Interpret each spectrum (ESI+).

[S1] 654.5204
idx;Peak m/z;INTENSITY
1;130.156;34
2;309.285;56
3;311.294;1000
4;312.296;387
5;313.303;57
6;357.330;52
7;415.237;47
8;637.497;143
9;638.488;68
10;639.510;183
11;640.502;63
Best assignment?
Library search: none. Candidate ion formulas, none certain: C40H68N3O4+, score 0.29. Retention 33.4 min.

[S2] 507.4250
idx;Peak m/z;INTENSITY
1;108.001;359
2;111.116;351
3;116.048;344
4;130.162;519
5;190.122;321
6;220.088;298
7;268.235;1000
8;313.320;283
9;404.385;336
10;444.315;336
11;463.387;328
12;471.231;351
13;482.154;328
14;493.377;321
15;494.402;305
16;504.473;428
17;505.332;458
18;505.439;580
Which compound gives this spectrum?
Composition C28H59O7+; not identified further. Another ion of the same compound would help confirm this. Much of the strong signal is not assigned to this ion. Retention 33.1 min.

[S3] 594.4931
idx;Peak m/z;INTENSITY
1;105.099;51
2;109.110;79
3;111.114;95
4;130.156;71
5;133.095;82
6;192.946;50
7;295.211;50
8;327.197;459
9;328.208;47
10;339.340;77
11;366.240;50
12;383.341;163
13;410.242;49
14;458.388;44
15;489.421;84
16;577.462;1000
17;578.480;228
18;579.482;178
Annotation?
Tentatively CCCCCCCCC=CCCCCCCCCOCCOCCOCCOCCOCCOCCOCCO or a related isomer (C32H64O8, [M+NH4]+). A better scan would help confirm this. Confidence 0.50. Retention 33.2 min.
Fragment ions: 295.211 C14H31O6+ | 327.197 C14H31O8+ | 577.462 C32H65O8+ loss of NH3
Ranked candidates for C32H64O8 [M+NH4]+: CCCCCCCCC=CCCCCCCCCOCCOCCOCCOCCOCCOCCOCCO: 0.50 | something else: 0.50

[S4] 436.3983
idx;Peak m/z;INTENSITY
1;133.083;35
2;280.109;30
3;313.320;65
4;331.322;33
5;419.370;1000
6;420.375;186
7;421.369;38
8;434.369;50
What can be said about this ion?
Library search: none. Candidate ion formulas, none certain: C31H50N+, score 0.26. Neutral losses: NH3 to 419.370. Retention 33.2 min.

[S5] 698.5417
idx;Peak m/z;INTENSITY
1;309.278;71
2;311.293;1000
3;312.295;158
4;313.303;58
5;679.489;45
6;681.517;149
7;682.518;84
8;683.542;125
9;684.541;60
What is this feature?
Tentatively CCCCCCCCCCCCCCCCCC(=O)OCCOCCOCCOCCOCCOCCOCCOCCOCCO or a related isomer (C36H72O11, [M+NH4]+). Confidence 0.64. Retention 33.3 min.
Fragment ions: 309.278 C20H37O2+ | 311.293 C20H39O2+ | 681.517 C36H73O11+ loss of NH3
Ranked candidates for C36H72O11 [M+NH4]+: CCCCCCCCCCCCCCCCCC(=O)OCCOCCOCCOCCOCCOCCOCCOCCOCCO: 0.64 | something else: 0.36

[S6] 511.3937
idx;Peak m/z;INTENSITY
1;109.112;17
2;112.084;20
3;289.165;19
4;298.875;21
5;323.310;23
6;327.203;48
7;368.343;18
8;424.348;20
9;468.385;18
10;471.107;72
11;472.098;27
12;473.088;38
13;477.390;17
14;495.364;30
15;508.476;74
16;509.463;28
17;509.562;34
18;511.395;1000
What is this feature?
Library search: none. No confident formula. Neutral losses: HNCO to 468.385. Retention 33.3 min.

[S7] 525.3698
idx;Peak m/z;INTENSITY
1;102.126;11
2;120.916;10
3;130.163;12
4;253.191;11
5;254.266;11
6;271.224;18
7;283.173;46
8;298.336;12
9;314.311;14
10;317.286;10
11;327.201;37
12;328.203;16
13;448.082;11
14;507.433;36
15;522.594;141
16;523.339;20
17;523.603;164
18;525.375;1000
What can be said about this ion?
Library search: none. No confident formula. Small ions: 102.126 C6H16N+. Retention 33.4 min.

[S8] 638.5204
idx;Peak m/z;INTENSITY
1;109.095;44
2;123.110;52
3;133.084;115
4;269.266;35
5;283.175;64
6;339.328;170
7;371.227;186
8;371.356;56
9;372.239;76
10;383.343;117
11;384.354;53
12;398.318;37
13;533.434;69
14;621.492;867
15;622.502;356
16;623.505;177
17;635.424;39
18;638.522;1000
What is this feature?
C34H72NO9+; most likely C34H68O9 as [M+NH4]+. No structure assigned. Confidence 0.82. Retention 33.1 min.
Fragment ions: 283.175 C12H27O7+ | 339.328 C22H43O2+ | 371.227 C16H35O9+ | 533.434 C30H61O7+ loss of C4H11NO2 | 621.492 C34H69O9+ loss of NH3 | 638.522 C34H72NO9+ precursor
Ranked candidates for C34H68O9 [M+NH4]+: CCCCCCCCC=CCCCCCCCCOCCOCCOCCOCCOCCOCCOCCOCCO: 0.40 | something else: 0.60

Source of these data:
Sample origin: Bacteria (unidentified marine isolate)
Acquired on: micrOTOF-Q II
Material: bacterial culture extract
Method: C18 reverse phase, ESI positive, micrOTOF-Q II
Extract: ethyl acetate
Insecticidal activity class: C
Medium: A1 liquid medium
Study: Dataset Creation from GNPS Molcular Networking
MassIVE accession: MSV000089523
